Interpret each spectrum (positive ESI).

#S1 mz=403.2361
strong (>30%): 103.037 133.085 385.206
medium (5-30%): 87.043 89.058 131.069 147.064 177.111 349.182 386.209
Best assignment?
Likely magnesium adduct ion: MgC14H36N4O6Na+. Observed at 151 s.

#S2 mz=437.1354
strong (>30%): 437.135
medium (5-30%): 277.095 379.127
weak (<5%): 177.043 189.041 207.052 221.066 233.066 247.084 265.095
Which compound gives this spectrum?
Likely metal adduct ion. Observed at 152 s.

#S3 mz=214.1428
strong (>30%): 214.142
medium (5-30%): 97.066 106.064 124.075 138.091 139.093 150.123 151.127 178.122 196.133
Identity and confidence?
Precursor loses 2 H2O to 178.122. Ranked ion formulas (unconfirmed): C11H20NO3+, score 0.59. Assuming C11H20NO3+: fragment formulas: 196.133 C11H18NO2+, 178.122 C11H16NO+, 138.091 C8H12NO+, 124.075 C7H10NO+, 106.064 C7H8N+. Observed at 154 s.

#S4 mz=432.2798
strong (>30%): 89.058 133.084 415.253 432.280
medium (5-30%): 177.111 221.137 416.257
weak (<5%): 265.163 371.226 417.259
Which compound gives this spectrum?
Tentatively Nonaethylene glycol, OCCOCCOCCOCCOCCOCCOCCOCCOCCO (C18H38O10, [M+NH4]+). Another ion of the same compound would help confirm this. Observed at 156 s.
Annotated peaks: m/z 221.137 C10H21O5+; m/z 415.253 C18H39O10+ (loss of NH3); m/z 432.280 C18H42NO10+ precursor

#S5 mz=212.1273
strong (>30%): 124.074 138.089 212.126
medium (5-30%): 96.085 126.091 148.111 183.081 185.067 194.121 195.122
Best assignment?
Ion formula C11H18NO3+; adduct and structure open. Much of the strong signal is not assigned to this ion. Observed at 156 s.

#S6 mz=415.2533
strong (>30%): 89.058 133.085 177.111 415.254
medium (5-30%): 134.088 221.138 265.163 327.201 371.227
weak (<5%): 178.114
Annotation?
Ion formula C18H39O10+; adduct and structure open. This scan alone may not settle the call. Observed at 158 s.

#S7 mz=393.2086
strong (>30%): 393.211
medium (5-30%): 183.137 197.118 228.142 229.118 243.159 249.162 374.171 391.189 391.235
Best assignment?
Ion formula probably C16H34NaO9+. Another ion of the same compound would help confirm this. Observed at 161 s.

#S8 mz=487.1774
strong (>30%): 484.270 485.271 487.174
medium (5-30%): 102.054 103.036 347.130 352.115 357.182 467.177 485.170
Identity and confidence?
Small ions: 102.054 C4H8NO2+. Observed at 162 s.

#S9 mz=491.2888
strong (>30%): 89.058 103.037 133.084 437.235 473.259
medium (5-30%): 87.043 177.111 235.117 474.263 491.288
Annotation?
Ion formula probably C28H44O5P+. This spectrum alone may not be enough to confirm it. Much of the strong signal is not assigned to this ion. Observed at 165 s.

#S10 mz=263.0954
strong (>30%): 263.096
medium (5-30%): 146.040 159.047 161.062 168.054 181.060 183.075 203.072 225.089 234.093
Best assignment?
Unknown. Observed at 168 s.

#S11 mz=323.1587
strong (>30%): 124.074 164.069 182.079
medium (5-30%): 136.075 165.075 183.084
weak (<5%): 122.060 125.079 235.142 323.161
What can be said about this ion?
Ion formula probably C16H23N2O5+. This scan alone may not settle the call. Observed at 169 s.

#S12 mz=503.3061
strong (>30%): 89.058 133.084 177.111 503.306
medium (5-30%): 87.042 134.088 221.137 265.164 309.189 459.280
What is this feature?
Ion formula C22H47O12+; adduct and structure open. Observed at 169 s.

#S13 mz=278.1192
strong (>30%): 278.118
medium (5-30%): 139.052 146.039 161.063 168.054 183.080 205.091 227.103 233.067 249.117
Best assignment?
Ion formula probably C18H16NO2+. This scan alone may not settle the call. Observed at 170 s.

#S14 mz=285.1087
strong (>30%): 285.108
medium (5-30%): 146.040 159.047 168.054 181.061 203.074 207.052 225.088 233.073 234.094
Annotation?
Ion formula probably C15H18NaO4+. This scan alone may not settle the call. Observed at 172 s.

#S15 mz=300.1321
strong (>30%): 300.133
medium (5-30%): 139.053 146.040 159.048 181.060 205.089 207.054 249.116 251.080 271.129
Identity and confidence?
Ion formula probably C11H19ClN7O+. This scan alone may not settle the call. Observed at 175 s.

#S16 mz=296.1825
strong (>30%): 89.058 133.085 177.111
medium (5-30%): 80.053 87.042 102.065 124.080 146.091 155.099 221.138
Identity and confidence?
Small ions: 146.091 C5H12N3O2+, 102.065 C3H8N3O+. Observed at 179 s.

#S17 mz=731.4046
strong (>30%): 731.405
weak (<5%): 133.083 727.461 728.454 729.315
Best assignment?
Ion formula probably C31H64NaO17+. Another ion of the same compound would help confirm this. Observed at 180 s.

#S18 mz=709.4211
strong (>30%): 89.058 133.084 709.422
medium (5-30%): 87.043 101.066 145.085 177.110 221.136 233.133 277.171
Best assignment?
Ion formula probably C31H65O17+. Another ion of the same compound would help confirm this. Observed at 181 s.

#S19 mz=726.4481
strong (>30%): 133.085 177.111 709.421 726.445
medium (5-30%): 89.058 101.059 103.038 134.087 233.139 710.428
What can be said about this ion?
C31H68NO17+; most likely C31H64O17 as [M+NH4]+. No structure assigned. Observed at 181 s.
Annotated peaks: m/z 101.059 C5H9O2+; m/z 103.038 C4H7O3+; m/z 233.139 C11H21O5+; m/z 709.421 C31H65O17+ (loss of NH3); m/z 726.445 C31H68NO17+ precursor
Chance of each structure for C31H64O17 [M+NH4]+: OCCOCCOCCOCCOCCOCCOCCOCC(O)COCCOCCOCCOCCOCCOCCOCCO (in silico) 10%; none of these 90%

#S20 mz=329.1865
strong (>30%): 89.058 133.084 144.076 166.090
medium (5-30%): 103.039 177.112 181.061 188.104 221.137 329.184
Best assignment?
Small ions: 103.039 C4H7O3+. Observed at 183 s.

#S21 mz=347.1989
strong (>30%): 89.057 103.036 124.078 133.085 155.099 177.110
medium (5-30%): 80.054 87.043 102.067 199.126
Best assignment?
Likely magnesium adduct ion: MgC18H31N2OS+. Observed at 188 s.

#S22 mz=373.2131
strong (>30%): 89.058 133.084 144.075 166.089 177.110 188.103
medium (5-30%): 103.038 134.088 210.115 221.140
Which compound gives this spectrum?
Likely magnesium adduct ion: MgC11H33N4O8+. Observed at 189 s.

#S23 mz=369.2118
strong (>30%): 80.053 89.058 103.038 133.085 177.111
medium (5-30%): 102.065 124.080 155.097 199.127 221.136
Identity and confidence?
Likely magnesium adduct ion: MgC15H36NO5Cl+. Observed at 191 s.

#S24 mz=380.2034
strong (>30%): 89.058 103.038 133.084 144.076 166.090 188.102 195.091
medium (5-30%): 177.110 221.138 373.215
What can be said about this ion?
Likely magnesium adduct ion: MgC17H30N3O5+. Observed at 192 s.

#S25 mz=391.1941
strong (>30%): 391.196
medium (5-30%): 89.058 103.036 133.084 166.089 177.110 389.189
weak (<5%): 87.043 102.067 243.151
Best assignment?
Ion formula probably C16H32NaO9+. Another ion of the same compound would help confirm this. Observed at 192 s.

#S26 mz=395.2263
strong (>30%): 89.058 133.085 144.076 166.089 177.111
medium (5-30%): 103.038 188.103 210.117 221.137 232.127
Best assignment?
Small ions: 144.076 C5H10N3O2+, 103.038 C4H7O3+. Observed at 192 s.

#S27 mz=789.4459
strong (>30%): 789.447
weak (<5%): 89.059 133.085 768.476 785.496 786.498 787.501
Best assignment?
Ion formula C34H70NaO18+; adduct and structure open. Another ion of the same compound would help confirm this. Observed at 193 s.

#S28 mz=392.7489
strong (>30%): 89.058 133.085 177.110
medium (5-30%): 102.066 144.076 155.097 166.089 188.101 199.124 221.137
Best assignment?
Small ions: 144.076 C5H10N3O2+, 102.066 C3H8N3O+. Observed at 193 s.

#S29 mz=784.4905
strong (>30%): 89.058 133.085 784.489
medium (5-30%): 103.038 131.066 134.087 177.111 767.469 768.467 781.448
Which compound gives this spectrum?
Ion formula probably C34H74NO18+. This scan alone may not settle the call. Observed at 194 s.

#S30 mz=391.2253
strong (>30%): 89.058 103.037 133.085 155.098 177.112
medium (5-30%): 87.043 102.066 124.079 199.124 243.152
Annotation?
Likely magnesium adduct ion: MgC14H36N2O7Na+. Observed at 195 s.

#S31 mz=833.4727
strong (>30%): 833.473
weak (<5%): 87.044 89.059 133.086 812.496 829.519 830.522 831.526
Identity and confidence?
Ion formula probably C36H74NaO19+. Another ion of the same compound would help confirm this. Observed at 196 s.

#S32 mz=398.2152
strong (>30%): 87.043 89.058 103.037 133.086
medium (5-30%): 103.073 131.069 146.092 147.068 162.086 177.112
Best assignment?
Likely magnesium adduct ion: MgC16H37NO6Cl+. Observed at 196 s.

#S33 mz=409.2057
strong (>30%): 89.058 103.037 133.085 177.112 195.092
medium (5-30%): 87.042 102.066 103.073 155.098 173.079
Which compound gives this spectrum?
Small ions: 102.066 C3H8N3O+. Observed at 197 s.

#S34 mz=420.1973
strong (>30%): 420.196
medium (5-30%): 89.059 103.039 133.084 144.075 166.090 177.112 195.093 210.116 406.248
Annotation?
Ion formula probably C20H31NNaO7+. Another ion of the same compound would help confirm this. Observed at 197 s.

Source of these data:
Organism or sample type: Homo sapiens
Mass spectrometer: maXis impact HD
Preparation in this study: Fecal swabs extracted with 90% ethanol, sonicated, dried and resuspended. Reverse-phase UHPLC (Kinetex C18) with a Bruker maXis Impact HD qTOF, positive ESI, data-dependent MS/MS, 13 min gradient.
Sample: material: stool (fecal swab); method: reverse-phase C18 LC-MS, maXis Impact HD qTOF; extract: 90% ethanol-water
Project: American Gut Phase 1 - Metabolomics
MassIVE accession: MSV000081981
